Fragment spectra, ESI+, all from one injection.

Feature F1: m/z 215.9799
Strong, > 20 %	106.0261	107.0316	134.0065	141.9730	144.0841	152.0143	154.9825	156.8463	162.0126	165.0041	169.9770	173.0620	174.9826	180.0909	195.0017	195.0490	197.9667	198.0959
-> Tentative composition C7H6NO3S2+. Retention time: 2.6 min.

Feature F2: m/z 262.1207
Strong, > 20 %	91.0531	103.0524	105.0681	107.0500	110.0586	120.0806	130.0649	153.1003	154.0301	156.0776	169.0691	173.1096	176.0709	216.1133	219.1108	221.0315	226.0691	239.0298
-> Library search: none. Formula: undetermined. Neutral losses: CH2O2 to 216.1133. Retention time: 2.7 min.

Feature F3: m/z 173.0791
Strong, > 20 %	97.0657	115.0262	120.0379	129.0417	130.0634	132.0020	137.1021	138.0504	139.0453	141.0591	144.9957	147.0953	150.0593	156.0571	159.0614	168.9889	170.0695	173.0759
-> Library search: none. Formula: undetermined. Neutral losses: HCl to 137.1021. Retention time: 2.9 min.

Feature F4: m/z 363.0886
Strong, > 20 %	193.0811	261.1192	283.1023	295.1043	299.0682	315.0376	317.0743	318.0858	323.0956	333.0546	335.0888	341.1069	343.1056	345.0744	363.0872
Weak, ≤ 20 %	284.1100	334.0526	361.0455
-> Tentative composition C21H15O6+. Some main peaks are unassigned, so the spectrum may be mixed. Retention time: 3.0 min.

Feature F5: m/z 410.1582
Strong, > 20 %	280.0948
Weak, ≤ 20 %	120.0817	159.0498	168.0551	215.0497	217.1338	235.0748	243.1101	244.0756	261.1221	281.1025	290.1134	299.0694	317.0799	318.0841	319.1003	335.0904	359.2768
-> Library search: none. Formula candidates: C16H29NO9P+, score 0.08. Retention time: 3.0 min.

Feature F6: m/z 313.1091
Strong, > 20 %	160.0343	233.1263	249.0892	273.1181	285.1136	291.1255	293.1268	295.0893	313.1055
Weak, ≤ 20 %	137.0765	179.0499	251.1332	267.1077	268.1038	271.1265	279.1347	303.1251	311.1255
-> Tentative composition C18H17O5+. A better scan would help confirm this. Some main peaks are unassigned, so the spectrum may be mixed. Retention time: 3.1 min.

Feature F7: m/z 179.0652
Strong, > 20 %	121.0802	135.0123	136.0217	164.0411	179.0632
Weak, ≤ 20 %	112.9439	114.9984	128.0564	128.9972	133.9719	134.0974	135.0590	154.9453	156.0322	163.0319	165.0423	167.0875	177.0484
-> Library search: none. Formula candidates: C9H11N2S+, score 0.13. Retention time: 3.2 min.

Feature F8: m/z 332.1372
Strong, > 20 %	148.0607	216.0882 [C10H10N5O+]	332.1347 [C15H18N5O4+ (precursor)]
Weak, ≤ 20 %	98.9977	119.0370	121.1000 [C9H13+]	128.1105	146.0616 [C9H8NO+]	163.0426	170.0564 [C6H8N3O3+]	188.0930	217.0902	231.1665	255.1130	270.0199	291.0461	305.0460	312.1323
-> C15H18N5O4+; most likely C15H17N5O4 as [M+H]+. No structure assigned. Retention time: 3.5 min.
Chance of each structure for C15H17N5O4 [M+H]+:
  CC1OC(n2cnc3c(NCc4ccco4)ncnc32)C(O)C1O: 20%
  N6-MFF-dA, OCC1OC(n2cnc3c(NCc4ccco4)ncnc32)CC1O: 13%
  other: 67%

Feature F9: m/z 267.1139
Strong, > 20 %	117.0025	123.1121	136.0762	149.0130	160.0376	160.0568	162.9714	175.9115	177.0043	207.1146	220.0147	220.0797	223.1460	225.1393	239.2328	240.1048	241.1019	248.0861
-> Tentative composition C14H16N2NaO2+. Another ion of the same compound would help confirm this. Retention time: 3.5 min.

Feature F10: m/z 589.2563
Strong, > 20 %	306.1193
Weak, ≤ 20 %	177.1122	194.9962	230.9489	247.0875 [C16H11N2O+]	279.1148	284.1311 [C9H19N5NaO4+]	307.1248	308.1197	308.2035	333.1129	380.8673	381.9206	424.2065	466.0531	478.2390	491.5479	558.0222
-> Tentative composition C32H34N6NaO4+. Another ion of the same compound would help confirm this. Retention time: 4.0 min.

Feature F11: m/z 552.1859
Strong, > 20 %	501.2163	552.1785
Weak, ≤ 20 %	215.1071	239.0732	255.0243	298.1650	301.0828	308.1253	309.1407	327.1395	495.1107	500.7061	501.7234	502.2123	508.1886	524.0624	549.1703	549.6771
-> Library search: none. Formula: undetermined. Neutral losses: CO2 to 508.1886. Retention time: 4.3 min.

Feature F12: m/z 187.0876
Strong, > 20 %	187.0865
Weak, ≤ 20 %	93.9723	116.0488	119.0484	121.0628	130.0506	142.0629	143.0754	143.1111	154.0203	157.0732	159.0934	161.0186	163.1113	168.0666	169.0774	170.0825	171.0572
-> Tentative composition C11H11N2O+. Retention time: 4.3 min.

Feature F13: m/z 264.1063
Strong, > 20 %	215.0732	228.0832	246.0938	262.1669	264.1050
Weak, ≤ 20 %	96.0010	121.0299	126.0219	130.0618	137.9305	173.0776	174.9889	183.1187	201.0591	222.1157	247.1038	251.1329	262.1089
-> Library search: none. Formula: undetermined. Neutral losses: H2O to 246.0938, 2 H2O to 228.0832. Retention time: 4.5 min.

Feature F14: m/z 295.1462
Strong, > 20 %	103.0554 [C8H7+]	113.0332 [C4H5N2O2+]	120.0804 [C8H10N+]	121.0829	130.0633 [C9H8N+]	204.0890	222.1272 [C16H16N+ (loss of C2H3NO2)]	267.1482 [C17H19N2O+ (loss of CO)]	295.1435
Weak, ≤ 20 %	105.0661 [C3H9N2O2+]	148.0769 [C9H10NO+]	167.0901	186.9656	224.0389	255.0940	258.1258	268.1511	293.1413
-> Tentative composition C18H19N2O2+. Retention time: 5.2 min.

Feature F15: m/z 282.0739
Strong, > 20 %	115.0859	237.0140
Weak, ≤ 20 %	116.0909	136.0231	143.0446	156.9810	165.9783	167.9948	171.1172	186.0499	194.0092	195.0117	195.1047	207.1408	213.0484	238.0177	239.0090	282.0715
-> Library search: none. Formula candidates: C11H12N3O6+, score 0.28. Neutral losses: C2H7N to 237.0140. Low-mass fragments fit 115.0859 C5H11N2O+. Retention time: 5.8 min.

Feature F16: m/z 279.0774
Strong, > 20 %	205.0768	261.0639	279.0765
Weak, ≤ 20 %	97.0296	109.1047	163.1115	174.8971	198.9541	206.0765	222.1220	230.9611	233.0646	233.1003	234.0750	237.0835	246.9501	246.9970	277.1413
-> Tentative composition C16H11N2O3+. Retention time: 6.1 min.

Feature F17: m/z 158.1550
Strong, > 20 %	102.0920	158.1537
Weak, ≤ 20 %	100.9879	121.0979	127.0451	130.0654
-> C9H20NO+; most likely C9H19NO as [M+H]+. No structure assigned. Retention time: 6.3 min.

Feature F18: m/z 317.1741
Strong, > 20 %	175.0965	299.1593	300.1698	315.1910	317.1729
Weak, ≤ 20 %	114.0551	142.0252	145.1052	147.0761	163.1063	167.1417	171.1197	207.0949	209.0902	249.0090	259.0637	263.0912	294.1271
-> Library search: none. Formula: undetermined. Neutral losses: H2O to 299.1593. Retention time: 7.3 min.

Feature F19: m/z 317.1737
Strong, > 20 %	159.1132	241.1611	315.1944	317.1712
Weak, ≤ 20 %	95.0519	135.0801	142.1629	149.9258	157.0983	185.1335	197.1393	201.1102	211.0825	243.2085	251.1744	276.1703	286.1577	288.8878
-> The ion is C17H26NaO4+. Another ion of the same compound would help confirm this. Some main peaks are unassigned, so the spectrum may be mixed. Retention time: 7.9 min.

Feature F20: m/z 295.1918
Strong, > 20 %	175.1107 [C12H15O+]	221.1158 [C13H17O3+ (loss of C4H10O)]	239.1271 [C13H19O4+ (loss of C4H8)]	295.1910 [C17H27O4+ (precursor)]
Weak, ≤ 20 %	97.0649 [C6H9O+]	101.0239 [C4H5O3+]	119.0850 [C9H11+]	139.1105 [C9H15O+]	142.0769	165.0557 [C9H9O3+]	179.1058 [C11H15O2+]	196.0956	197.1057	222.1200	261.0504	269.1576	271.0481	277.1789 [C17H25O3+ (loss of H2O)]
-> C17H27O4+; most likely C17H26O4 as [M+H]+. No structure assigned. Retention time: 7.9 min.

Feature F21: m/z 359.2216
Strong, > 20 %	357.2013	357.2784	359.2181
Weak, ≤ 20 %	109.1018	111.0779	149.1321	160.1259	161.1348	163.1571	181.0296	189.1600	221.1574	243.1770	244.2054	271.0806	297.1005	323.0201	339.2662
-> Tentative composition C20H32NaO4+. A better scan would help confirm this. Retention time: 8.3 min.

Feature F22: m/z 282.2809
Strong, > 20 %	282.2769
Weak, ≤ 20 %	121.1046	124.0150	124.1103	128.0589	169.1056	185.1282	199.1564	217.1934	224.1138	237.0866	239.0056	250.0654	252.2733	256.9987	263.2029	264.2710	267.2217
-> Tentative composition C18H36NO+. Some main peaks are unassigned, so the spectrum may be mixed. Retention time: 8.4 min.

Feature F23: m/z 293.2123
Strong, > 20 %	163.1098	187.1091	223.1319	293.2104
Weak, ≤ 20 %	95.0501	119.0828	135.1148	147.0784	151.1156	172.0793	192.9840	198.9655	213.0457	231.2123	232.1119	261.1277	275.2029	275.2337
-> Tentative composition C18H29O3+. Some main peaks are unassigned, so the spectrum may be mixed. Retention time: 8.8 min.

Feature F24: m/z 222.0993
Strong, > 20 %	116.0523 [C5H10NS+]	172.1147 [C9H18NS+ (loss of H2OS)]	222.0965 [C9H20NOS2+ (precursor)]
Weak, ≤ 20 %	57.0691 [C4H9+]	97.9906	100.0044	128.1443 [C8H18N+ (loss of CH2OS2)]	130.0803	157.0485	157.9877	172.8870	174.1128	174.9841	182.9710	204.0876 [C9H18NS2+ (loss of H2O)]	205.0297	205.0904	206.0997
-> Tentative composition C9H20NOS2+. A better scan would help confirm this. Retention time: 8.9 min.
Chance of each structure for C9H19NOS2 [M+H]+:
  hydroxy N,N-dibutylcarbamodithioate, CCCCN(CCCC)C(=S)SO: 34%
  other: 66%

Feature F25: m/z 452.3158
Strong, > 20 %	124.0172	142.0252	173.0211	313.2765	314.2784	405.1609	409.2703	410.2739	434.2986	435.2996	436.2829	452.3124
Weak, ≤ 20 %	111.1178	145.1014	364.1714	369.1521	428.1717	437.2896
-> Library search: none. Formula candidates: C22H47NO6P+, score 0.17. Low-mass fragments fit 111.1178 C8H15+. Retention time: 9.1 min.

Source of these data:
Source given for the study: mixed oral bacterial isolates
Acquired on: maXis
Material: biofilm extract
Project: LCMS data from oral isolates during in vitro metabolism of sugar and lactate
